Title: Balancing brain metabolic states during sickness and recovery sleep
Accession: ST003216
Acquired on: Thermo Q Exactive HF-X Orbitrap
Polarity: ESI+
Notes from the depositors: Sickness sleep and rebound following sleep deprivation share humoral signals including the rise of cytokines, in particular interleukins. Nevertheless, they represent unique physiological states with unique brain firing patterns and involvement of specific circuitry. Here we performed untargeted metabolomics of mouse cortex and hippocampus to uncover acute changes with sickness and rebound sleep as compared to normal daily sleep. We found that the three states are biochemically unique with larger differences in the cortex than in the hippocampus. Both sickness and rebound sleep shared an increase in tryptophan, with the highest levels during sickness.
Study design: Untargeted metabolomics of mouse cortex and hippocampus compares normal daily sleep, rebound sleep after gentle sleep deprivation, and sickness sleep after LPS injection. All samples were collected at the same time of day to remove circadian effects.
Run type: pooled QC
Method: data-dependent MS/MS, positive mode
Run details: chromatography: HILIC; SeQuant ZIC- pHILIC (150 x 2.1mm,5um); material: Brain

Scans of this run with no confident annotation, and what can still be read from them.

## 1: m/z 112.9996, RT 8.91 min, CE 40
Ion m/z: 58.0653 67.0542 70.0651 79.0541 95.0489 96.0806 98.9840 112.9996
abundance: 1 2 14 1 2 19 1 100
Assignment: Not annotated.

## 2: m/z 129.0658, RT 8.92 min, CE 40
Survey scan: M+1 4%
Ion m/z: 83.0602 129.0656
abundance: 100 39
annotation: [C4H7N2+ loss of CH2O2] [C5H9N2O2+ precursor]
Assignment: C5H9N2O2+; most likely C5H8N2O2 as [M+H]+. No structure assigned. Likely class: Carboxylic acids and derivatives. Estimated probability 0.83.

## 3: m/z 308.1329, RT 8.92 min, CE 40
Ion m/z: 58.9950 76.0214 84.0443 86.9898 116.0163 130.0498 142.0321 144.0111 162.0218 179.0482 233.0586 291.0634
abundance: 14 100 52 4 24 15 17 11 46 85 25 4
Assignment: Fragments with one fitting formula: 130.0498 C5H8NO3+, 84.0443 C4H6NO+. Possible markers: 84.0443 (glutamate or glutamine fragment). The spectrum may be mixed.

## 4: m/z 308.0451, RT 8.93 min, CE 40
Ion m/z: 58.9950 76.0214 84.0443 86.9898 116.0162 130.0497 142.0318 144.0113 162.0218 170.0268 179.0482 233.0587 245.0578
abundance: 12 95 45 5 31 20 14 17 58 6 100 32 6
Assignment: Fragments with one fitting formula: 130.0497 C5H8NO3+, 84.0443 C4H6NO+. Possible markers: 84.0443 (glutamate or glutamine fragment). The spectrum may be mixed.

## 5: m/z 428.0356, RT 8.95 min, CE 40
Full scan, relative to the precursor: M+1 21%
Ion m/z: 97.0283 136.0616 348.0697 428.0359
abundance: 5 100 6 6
annotation: [C5H5O2+] [C5H6N5+] [C10H15N5O7P+ loss of HPO3] [C10H16N5O10P2+ precursor]
Assignment: Likely Adenosine 5'-diphosphate, Nc1ncnc2c1ncn2C1OC(COP(=O)(O)OP(=O)(O)O)C(O)C1O or a close isomer (C10H15N5O10P2, [M+H]+). Likely class: Purine nucleotides. Estimated probability 0.87.
Possible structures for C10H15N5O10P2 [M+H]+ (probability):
Adenosine 5'-diphosphate, Nc1ncnc2c1ncn2C1OC(COP(=O)(O)OP(=O)(O)O)C(O)C1O, p=35%
Adenosine 3',5'-diphosphate, Nc1ncnc2c1ncn2C1OC(COP(=O)(O)O)C(OP(=O)(O)O)C1O, p=5%
not listed, p=60%

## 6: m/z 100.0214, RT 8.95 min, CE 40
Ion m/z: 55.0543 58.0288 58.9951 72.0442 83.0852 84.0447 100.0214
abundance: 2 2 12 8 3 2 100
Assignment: Ion formula C4H6NS+; adduct and structure open.

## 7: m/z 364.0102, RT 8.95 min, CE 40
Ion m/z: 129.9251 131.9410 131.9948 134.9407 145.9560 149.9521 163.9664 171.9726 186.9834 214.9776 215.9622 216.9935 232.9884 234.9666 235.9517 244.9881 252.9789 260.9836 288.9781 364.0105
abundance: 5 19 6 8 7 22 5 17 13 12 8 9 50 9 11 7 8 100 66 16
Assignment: Likely inorganic or metal-containing ion. Estimated probability 0.80.

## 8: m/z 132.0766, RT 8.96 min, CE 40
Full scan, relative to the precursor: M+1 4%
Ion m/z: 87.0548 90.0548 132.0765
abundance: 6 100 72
annotation: [C3H7N2O+ loss of CH3NO] [C3H8NO2+ loss of CH2N2] [C4H10N3O2+ precursor]
Assignment: C4H10N3O2+; most likely C4H9N3O2 as [M+H]+. No structure assigned. Likely class: Carboxylic acids and derivatives. Estimated probability 0.94.
Possible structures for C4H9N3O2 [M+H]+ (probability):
Creatine, CN(CC(=O)O)C(=N)N, p=21%
2-carbamimidamidopropanoic acid, CC(NC(=N)N)C(=O)O, p=3%
not listed, p=76%
